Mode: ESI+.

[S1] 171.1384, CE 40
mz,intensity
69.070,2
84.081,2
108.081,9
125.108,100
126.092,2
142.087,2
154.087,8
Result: Tentative composition C10H19O2+. The spectrum may be mixed. tR 1137 s.

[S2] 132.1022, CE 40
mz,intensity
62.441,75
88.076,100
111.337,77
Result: Composition C6H14NO2+; not identified further. Another ion of the same compound would help confirm this. Some main peaks are unassigned, so the spectrum may be mixed. tR 1137 s.

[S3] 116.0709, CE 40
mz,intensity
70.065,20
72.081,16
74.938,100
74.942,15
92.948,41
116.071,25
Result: Likely formula C5H9NO2 ([M+H]+, ion C5H10NO2+). Some main peaks are unassigned, so the spectrum may be mixed. The spectrum may be mixed. tR 1137 s.

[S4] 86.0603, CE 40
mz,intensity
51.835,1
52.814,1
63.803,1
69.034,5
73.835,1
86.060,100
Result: Composition C4H8NO+; not identified further. A better scan would help confirm this. tR 1138 s.
Fragment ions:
86.060 C4H8NO+ (precursor)
69.034 C4H5O+ (loss of NH3)

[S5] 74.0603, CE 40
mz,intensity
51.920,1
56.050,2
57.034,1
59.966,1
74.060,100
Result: Likely formula C3H7NO ([M+H]+, ion C3H8NO+). tR 1138 s.
Fragment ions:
74.060 C3H8NO+ (precursor)
57.034 C3H5O+ (loss of NH3)
56.050 C3H6N+ (loss of H2O)
Structure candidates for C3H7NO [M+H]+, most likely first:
Propanamide, CCC(N)=O (0.34)
N-Methylacetamide, CNC(C)=O (0.11)
2-aminoprop-2-en-1-ol, C=C(N)CO (0.10)
none of these (0.45)

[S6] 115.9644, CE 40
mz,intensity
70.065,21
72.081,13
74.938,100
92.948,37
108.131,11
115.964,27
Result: Reads as inorganic or metal-containing ion. The spectrum may be mixed. tR 1138 s.

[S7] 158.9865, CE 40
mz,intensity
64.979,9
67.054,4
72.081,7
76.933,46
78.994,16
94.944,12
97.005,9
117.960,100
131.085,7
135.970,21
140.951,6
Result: Reads as inorganic or metal-containing ion. The spectrum may be mixed. tR 1140 s.

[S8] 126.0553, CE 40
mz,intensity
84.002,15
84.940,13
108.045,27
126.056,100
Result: Composition C6H8NO2+; not identified further. tR 1140 s.

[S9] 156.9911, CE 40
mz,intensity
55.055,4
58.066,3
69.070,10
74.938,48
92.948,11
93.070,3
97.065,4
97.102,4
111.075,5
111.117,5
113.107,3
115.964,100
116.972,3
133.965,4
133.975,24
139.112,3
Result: Reads as inorganic or metal-containing ion. tR 1140 s.

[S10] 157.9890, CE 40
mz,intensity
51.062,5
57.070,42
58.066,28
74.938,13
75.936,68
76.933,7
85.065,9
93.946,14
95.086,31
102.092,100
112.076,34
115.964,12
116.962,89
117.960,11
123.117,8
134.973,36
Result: No formula scored well. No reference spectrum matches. The spectrum may be mixed. tR 1141 s.

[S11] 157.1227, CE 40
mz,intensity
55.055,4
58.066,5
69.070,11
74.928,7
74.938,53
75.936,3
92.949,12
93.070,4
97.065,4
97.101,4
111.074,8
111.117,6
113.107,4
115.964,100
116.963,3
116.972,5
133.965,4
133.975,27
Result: By mass alone: 111.117 C8H15+, 69.070 C5H9+. No formula scored well. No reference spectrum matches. The spectrum may be mixed. tR 1144 s.

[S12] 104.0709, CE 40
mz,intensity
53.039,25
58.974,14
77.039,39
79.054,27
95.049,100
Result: Tentative composition C4H10NO2+. Some main peaks are unassigned, so the spectrum may be mixed. tR 1144 s.

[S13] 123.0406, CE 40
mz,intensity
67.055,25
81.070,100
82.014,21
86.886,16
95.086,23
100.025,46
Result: Reads as magnesium adduct ion (MgC4H7N2O+). A better scan would help confirm this. The spectrum may be mixed. tR 1146 s.

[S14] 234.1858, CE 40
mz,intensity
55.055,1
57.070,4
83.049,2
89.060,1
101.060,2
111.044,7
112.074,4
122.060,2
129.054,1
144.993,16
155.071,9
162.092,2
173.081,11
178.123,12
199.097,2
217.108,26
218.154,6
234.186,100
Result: Tentative composition C15H24NO+. Possibly formed in the source. The spectrum may be mixed. tR 1146 s.

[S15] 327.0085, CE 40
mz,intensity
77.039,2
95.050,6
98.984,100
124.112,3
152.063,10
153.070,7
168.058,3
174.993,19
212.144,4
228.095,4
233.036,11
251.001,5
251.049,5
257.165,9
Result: Tentative composition C9H19Cl3O4P+. tR 1146 s.
Fragment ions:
95.050 C6H7O+
Structure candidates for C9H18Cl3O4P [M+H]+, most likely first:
Tris(1-chloro-2-propyl)phosphate, CC(CCl)OP(=O)(OC(C)CCl)OC(C)CCl (0.30)
Tris(2-chloropropyl) phosphate, CC(Cl)COP(=O)(OCC(C)Cl)OCC(C)Cl (0.04)
none of these (0.66)

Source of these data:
Instrument: Thermo Q Exactive HF-X Orbitrap
Sample metadata: run type: pooled QC; method: positive ion data-dependent MS/MS; chromatography: HILIC; SeQuant ZIC- pHILIC (150 x 2.1mm,5um); material: Blood (serum)
Data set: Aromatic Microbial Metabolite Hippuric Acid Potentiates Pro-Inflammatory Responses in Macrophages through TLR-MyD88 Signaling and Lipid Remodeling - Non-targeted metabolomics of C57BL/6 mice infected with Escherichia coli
